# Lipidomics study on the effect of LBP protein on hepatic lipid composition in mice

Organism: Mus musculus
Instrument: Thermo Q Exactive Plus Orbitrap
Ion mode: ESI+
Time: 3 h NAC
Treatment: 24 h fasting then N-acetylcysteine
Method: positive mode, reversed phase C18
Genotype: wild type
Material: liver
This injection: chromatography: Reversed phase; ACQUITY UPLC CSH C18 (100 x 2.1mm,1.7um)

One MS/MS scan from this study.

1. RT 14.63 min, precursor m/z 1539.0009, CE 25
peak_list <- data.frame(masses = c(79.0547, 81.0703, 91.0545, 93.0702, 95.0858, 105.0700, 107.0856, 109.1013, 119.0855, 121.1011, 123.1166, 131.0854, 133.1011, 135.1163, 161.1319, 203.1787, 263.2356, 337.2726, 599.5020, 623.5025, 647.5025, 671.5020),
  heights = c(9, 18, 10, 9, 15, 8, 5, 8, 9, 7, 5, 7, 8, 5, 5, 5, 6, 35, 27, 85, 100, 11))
Best ion formula, uncertain: C87H146NO17P2+. Much of the strong signal is not assigned to this ion.
